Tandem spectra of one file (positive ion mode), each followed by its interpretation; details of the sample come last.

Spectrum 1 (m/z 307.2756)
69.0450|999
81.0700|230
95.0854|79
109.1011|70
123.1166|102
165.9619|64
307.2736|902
Assigned ions: 123.1166 C9H15+, 95.0854 C7H11+, 81.0700 C6H9+, 69.0450 C3H5N2+. C19H35N2O+; most likely C19H34N2O as [M+H]+. No structure assigned. Elutes at 5.9 min.

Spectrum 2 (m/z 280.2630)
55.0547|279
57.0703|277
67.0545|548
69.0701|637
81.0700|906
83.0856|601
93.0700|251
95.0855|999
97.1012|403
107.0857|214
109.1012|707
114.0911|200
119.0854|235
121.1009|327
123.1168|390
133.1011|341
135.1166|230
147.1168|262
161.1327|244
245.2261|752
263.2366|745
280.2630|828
Fragment formulas: 263.2366 C18H31O+, 245.2261 C18H29+, 95.0855 C7H11+, 81.0700 C6H9+. The ion is C18H34NO+. Class: Fatty Acyls. Elutes at 5.9 min.

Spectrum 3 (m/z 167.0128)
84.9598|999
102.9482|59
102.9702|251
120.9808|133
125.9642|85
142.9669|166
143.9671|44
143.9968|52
Likely inorganic or metal-containing ion. Elutes at 6.3 min.

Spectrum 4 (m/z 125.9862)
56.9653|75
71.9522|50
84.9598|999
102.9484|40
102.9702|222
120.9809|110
Probably not a sample metabolite as such: calcium adduct ion, CaC3H4NO2+. Elutes at 6.0 min.

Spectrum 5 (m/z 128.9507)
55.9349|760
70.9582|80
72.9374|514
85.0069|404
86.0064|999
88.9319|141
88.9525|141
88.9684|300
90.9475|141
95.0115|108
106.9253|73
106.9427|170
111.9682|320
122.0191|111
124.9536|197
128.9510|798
Likely inorganic or metal-containing ion. Elutes at 5.8 min.

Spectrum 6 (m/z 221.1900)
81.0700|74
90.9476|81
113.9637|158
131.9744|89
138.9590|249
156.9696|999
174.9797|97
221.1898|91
Likely inorganic or metal-containing ion. Elutes at 5.9 min.

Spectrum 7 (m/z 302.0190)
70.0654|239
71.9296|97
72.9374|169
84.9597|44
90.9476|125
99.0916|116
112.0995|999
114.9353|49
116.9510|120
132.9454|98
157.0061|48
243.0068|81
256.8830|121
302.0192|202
Likely inorganic or metal-containing ion. This scan alone may not settle the call. Elutes at 5.8 min.

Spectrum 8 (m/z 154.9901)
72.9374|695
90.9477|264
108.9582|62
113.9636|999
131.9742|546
Likely inorganic or metal-containing ion. Elutes at 6.1 min.

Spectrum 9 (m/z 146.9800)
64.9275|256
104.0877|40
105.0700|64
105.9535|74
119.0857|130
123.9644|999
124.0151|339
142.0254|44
Likely inorganic or metal-containing ion. This scan alone may not settle the call. Elutes at 6.0 min.

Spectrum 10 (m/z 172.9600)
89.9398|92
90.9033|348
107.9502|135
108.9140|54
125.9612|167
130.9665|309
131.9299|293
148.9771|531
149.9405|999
Likely inorganic or metal-containing ion. Elutes at 6.2 min.

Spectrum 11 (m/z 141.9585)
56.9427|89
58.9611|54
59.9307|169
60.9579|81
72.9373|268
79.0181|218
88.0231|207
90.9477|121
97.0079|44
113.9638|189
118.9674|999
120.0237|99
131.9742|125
Likely inorganic or metal-containing ion. Elutes at 6.1 min.

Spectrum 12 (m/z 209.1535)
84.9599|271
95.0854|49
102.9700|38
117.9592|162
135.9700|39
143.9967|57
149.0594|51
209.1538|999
The ion is C13H21O2+. This scan alone may not settle the call. Elutes at 6.3 min.

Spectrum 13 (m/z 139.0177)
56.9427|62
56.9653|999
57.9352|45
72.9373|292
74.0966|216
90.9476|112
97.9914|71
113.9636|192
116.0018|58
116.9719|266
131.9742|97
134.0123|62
Likely inorganic or metal-containing ion. Elutes at 6.1 min.

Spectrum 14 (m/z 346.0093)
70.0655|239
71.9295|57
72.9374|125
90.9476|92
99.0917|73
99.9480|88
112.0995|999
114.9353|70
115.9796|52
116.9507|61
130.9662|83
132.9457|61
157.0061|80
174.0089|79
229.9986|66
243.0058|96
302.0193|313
Probably not a sample metabolite as such: iron adduct ion, FeC10H14N2O8+. Elutes at 6.1 min.

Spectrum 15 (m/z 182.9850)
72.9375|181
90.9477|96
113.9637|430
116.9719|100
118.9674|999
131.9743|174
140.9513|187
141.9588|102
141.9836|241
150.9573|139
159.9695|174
Likely inorganic or metal-containing ion. Elutes at 6.1 min.

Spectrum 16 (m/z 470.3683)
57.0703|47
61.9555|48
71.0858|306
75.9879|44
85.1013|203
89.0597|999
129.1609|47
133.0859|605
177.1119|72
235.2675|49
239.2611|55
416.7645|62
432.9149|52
Peaks explained: 133.0859 C6H13O3+, 89.0597 C4H9O2+, 71.0858 C5H11+. Tentatively CCCCCCCCCOCCOCCOCCOCCOCCOCCOCCO or a related isomer (C23H48O8, [M+NH4]+). Class: Organooxygen compounds. Elutes at 5.9 min.
Chance of each structure for C23H48O8 [M+NH4]+: CCCCCCCCCOCCOCCOCCOCCOCCOCCOCCO, p=0.41; CCC(C)CCCCCOCCOCCOCCOCCOCCOCCOCCO (in silico), p=0.03; CC(C)CCCCCCOCCOCCOCCOCCOCCOCCOCCO (in silico), p=0.03; none of these, p=0.53

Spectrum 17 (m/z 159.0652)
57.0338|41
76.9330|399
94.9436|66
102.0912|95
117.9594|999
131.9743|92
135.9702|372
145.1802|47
Likely inorganic or metal-containing ion. Elutes at 6.0 min.

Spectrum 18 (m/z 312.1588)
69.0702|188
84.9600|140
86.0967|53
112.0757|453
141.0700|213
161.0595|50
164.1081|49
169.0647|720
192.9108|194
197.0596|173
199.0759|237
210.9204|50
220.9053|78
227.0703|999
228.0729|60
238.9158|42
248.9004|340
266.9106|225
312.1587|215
Tentatively Piperettine, O=C(C=CC=CC=Cc1ccc2c(c1)OCO2)N1CCCCC1 (C19H21NO3, [M+H]+). Elutes at 5.8 min.
Chance of each structure for C19H21NO3 [M+H]+: Piperettine, O=C(C=CC=CC=Cc1ccc2c(c1)OCO2)N1CCCCC1, p=0.70; none of these, p=0.30

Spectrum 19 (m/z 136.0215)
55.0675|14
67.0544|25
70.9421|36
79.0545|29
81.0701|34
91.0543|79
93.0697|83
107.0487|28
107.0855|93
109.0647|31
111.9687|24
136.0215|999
Ion formula probably C7H6NS+. Elutes at 6.1 min.

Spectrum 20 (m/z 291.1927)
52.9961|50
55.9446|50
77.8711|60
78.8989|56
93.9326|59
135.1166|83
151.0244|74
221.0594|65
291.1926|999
The ion is C16H28NaO3+. Another ion of the same compound would help confirm this. Elutes at 5.9 min.

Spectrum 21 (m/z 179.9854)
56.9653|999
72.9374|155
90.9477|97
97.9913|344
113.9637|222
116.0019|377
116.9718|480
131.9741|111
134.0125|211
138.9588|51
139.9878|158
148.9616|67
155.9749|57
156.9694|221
Likely inorganic or metal-containing ion. Elutes at 6.2 min.

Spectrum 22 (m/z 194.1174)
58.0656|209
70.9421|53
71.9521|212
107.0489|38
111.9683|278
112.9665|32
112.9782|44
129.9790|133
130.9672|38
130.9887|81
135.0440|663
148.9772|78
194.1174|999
Fragments: 135.0440 C8H7O2+, 107.0489 C7H7O+, 58.0656 C3H8N+. Tentatively (4-carboxyphenyl)methyl-trimethylazanium, C[N+](C)(C)Cc1ccc(C(=O)O)cc1 (C11H16NO2, [M]+). Elutes at 6.2 min.
Chance of each structure for C11H16NO2 [M]+: (4-carboxyphenyl)methyl-trimethylazanium, C[N+](C)(C)Cc1ccc(C(=O)O)cc1, p=0.52; none of these, p=0.48

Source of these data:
Organism: Homo sapiens
Mass spectrometer: Q Exactive
Extract: methanol-water (4:1)
Sampling clock time: 5:20
Method: C18 positive mode Q Exactive
Material: blood plasma
Time: Visit2
Clinical group: sleep deprivation
Project: ONR Primary - Human-Plasma
